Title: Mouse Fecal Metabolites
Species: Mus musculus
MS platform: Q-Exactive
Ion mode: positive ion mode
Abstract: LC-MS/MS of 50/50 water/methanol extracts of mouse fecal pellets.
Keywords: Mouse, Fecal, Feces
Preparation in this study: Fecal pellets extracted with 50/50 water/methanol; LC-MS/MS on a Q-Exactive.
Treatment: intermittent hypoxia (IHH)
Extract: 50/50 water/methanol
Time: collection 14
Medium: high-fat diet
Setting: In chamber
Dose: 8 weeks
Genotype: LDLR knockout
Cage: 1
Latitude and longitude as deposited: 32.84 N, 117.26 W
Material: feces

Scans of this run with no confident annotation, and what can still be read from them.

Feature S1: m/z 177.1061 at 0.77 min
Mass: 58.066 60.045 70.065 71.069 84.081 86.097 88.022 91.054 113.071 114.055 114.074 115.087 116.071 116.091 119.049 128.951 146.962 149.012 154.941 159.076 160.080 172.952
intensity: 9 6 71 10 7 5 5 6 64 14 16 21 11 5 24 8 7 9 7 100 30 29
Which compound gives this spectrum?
[M+H]+ of C6H13N3O3, probably Citrulline, NC(=O)NCCCC(N)C(=O)O. Likely class: Carboxylic acids and derivatives. What was isolated is the M+1 isotope of that ion. (p = 0.85)

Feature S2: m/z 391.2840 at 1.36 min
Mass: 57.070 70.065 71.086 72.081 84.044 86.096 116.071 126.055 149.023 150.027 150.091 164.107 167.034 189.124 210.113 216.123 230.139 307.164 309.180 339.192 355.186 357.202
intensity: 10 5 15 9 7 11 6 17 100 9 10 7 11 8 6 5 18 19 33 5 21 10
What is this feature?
Low-mass fragments fit 116.071 C5H10NO2+, 86.096 C5H12N+, 84.044 C4H6NO+, 72.081 C4H10N+, 71.086 C5H11+, 57.070 C4H9+.

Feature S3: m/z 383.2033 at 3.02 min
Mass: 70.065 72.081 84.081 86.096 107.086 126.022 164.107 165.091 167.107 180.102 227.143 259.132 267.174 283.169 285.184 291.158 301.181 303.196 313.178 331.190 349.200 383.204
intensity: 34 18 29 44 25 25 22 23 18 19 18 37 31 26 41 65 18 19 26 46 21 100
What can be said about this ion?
Low-mass fragments fit 107.086 C8H11+, 86.096 C5H12N+, 84.081 C5H10N+, 72.081 C4H10N+, 70.065 C4H8N+.

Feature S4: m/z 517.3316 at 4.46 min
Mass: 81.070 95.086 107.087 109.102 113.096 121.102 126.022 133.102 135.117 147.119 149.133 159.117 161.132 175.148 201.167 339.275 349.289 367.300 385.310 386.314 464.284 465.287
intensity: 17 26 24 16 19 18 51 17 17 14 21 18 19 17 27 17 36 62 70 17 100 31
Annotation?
Tentatively Taurodeoxycholic acid, CC(CCC(=O)NCCS(=O)(=O)O)C1CCC2C3CCC4CC(O)CCC4(C)C3CC(O)C12C or a related isomer (C26H45NO6S, [M+NH4]+). (p = 0.59).
Candidates for C26H45NO6S [M+NH4]+, with the chance of each: Taurochenodeoxycholic acid, CC(CCC(=O)NCCS(=O)(=O)O)C1CCC2C3C(O)CC4CC(O)CCC4(C)C3CCC12C 0.11; Taurodeoxycholic acid, CC(CCC(=O)NCCS(=O)(=O)O)C1CCC2C3CCC4CC(O)CCC4(C)C3CC(O)C12C 0.06; other 0.83
Assigned peaks: 81.070 C6H9+; 95.086 C7H11+; 107.087 C8H11+; 109.102 C8H13+; 113.096 C7H13O+; 121.102 C9H13+; 126.022 C2H8NO3S+; 133.102 C10H13+; 135.117 C10H15+; 149.133 C11H17+; 159.117 C12H15+; 161.132 C12H17+; 175.148 C13H19+; 201.167 C12H25S+; 349.289 C18H41N2O2S+; 464.284 C26H42NO4S+

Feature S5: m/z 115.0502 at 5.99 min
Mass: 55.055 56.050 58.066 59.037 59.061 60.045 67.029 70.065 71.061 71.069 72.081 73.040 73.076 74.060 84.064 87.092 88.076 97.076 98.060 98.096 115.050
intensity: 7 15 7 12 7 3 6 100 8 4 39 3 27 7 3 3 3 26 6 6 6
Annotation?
Best ion formula, uncertain: C4H7N2O2+. The call may need more than this one scan. Some main peaks are unassigned, so the spectrum may be mixed.
